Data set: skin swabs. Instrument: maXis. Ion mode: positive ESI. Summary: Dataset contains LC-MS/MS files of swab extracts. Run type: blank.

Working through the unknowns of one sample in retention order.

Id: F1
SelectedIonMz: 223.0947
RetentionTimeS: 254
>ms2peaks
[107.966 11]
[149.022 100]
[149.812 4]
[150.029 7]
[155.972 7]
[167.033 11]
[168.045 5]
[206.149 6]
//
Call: Tentative composition C12H15O4+.
Structure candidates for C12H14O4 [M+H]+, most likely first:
Diethyl phthalate, CCOC(=O)c1ccccc1C(=O)OCC (34%)
none of these (66%)
Peak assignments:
149.022: C8H5O3+
167.033: C8H7O4+

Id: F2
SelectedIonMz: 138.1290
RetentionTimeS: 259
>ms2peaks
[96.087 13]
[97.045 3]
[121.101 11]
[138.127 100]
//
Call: Composition C9H16N+; not identified further. Possibly formed in the source.

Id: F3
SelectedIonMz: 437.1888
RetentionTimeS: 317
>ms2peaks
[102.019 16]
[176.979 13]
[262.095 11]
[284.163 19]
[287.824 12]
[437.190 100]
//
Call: Tentative composition C24H30NaO6+. This ion alone may not settle the call.

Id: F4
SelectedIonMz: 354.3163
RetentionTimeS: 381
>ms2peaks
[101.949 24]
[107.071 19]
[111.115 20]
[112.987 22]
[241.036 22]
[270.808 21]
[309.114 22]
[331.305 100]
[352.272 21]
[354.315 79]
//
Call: Composition C23H41NNa+; not identified further. This ion alone may not settle the call. Some main peaks are unassigned, so the spectrum may be mixed.

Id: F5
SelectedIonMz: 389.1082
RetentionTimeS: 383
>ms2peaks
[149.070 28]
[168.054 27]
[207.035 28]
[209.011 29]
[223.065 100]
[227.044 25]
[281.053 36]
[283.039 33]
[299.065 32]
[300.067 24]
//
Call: Ranked ion formulas (unconfirmed): C17H17N4O7+ (score 0.09, explains 80%). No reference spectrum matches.

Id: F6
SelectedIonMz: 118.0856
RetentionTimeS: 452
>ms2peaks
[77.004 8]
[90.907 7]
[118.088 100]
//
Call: Tentative composition C5H12NO2+. This scan alone may not settle the call.

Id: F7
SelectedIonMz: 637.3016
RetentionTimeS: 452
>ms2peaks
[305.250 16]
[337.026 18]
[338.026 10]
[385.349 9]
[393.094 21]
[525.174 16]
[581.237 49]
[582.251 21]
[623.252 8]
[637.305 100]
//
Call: Neutral losses: C4H8 to 581.237. No formula scored well. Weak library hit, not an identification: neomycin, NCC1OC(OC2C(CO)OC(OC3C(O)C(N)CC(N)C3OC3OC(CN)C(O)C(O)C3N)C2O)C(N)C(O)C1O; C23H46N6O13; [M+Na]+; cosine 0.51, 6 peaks.

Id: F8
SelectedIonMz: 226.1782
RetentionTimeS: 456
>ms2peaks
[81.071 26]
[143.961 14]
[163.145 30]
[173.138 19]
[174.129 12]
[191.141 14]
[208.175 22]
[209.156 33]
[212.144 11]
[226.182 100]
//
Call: Composition C13H24NO2+; not identified further. This scan alone may not settle the call.

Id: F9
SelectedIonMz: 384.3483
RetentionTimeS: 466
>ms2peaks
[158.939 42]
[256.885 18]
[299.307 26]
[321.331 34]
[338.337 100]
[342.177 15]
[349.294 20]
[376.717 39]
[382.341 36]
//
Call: Tentative composition C23H46NO3+. This scan alone may not settle the call. Some main peaks are unassigned, so the spectrum may be mixed.

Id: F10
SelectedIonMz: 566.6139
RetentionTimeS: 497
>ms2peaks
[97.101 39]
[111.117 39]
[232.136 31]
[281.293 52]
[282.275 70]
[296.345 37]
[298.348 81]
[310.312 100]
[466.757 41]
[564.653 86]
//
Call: Fragments with one fitting formula: 111.117 C8H15+, 97.101 C7H13+. No formula scored well. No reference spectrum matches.

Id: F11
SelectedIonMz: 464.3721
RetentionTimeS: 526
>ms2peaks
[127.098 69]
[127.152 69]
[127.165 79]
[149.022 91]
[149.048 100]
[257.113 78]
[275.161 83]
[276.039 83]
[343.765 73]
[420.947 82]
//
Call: Tentative composition C28H50NO4+. Some main peaks are unassigned, so the spectrum may be mixed.

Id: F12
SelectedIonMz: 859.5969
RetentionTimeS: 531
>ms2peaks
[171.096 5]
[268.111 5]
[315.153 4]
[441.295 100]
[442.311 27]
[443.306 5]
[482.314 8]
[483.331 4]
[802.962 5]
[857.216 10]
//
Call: Tentative composition C52H84NaO8+. This ion alone may not settle the call.
Peak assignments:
315.153: C17H24NaO4+
